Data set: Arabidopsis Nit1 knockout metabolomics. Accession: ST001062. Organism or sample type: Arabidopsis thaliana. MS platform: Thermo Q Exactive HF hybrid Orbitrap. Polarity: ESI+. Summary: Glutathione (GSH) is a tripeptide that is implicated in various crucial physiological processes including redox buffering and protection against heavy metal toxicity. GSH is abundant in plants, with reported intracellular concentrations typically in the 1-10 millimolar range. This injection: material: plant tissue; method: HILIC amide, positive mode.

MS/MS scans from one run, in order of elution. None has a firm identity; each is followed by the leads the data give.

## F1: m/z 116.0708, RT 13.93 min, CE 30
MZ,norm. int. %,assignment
70.065,100,C4H8N+ (loss of CH2O2)
116.071,30,C5H10NO2+ (precursor)
Assignment: Ion formula C5H10NO2+; adduct and structure open. Likely class: Carboxylic acids and derivatives. May be an in-source fragment. (p = 1.00)

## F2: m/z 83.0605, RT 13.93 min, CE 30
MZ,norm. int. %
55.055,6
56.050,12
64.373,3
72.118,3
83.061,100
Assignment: Ion C4H7N2+, likely [M+H]+ of C4H6N2; structure open.

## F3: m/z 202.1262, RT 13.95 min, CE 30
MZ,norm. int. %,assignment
58.065,2,
65.006,9,CH5OS+
72.081,1,
79.054,6,C6H7+
81.070,2,C6H9+
82.065,5,C5H8N+
93.070,14,C7H9+
95.086,5,C7H11+
96.081,6,C6H10N+
114.956,9,
121.101,6,C9H13+ (loss of CH7NOS)
132.967,5,
138.128,40,C9H16N+ (loss of CH4OS)
178.960,10,
202.126,100,C10H20NOS+ (precursor)
Assignment: Likely 9-methanesulfinylnonanenitrile, C[S+]([O-])CCCCCCCCC#N (C10H19NOS, [M+H]+). Likely class: Sulfoxides. (p = 0.78).
Structure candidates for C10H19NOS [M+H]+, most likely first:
- 9-methanesulfinylnonanenitrile, C[S+]([O-])CCCCCCCCC#N (78%)
- something else (22%)

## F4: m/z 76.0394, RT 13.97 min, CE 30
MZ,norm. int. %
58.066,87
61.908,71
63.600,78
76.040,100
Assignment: Ion formula C2H6NO2+; adduct and structure open. A better scan would help confirm this. Much of the strong signal is not assigned to this ion.

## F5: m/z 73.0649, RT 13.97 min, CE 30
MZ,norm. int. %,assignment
55.055,100,C4H7+ (loss of H2O)
73.065,23,C4H9O+ (precursor)
Assignment: Ion formula C4H9O+; adduct and structure open. (p = 0.99).
Structure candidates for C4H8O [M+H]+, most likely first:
- 2-methylpropanal, CC(C)C=O (14%)
- Butanone, CCC(C)=O (7%)
- Butanal, CCCC=O (4%)
- something else (75%)

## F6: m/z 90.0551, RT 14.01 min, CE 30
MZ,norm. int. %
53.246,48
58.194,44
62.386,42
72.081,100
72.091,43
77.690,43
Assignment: Ion formula C3H8NO2+; adduct and structure open. A better scan would help confirm this. Much of the strong signal is not assigned to this ion.

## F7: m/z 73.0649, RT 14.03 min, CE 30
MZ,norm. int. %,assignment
55.055,100,C4H7+ (loss of H2O)
73.065,22,C4H9O+ (precursor)
Assignment: Ion C4H9O+, likely [M+H]+ of C4H8O; structure open. Likely class: Organooxygen compounds. (p = 0.95).
Structure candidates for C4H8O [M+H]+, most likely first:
- Butanone, CCC(C)=O (47%)
- 2-methylpropanal, CC(C)C=O (11%)
- something else (42%)

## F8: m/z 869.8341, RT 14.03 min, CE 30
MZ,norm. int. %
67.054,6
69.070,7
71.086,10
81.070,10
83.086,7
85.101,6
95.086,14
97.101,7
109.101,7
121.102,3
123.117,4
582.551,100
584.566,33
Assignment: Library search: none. No formula scored well. Small ions: 109.101 C8H13+, 97.101 C7H13+, 95.086 C7H11+, 85.101 C6H13+, 83.086 C6H11+, 81.070 C6H9+, 71.086 C5H11+, 69.070 C5H9+, 67.054 C5H7+.
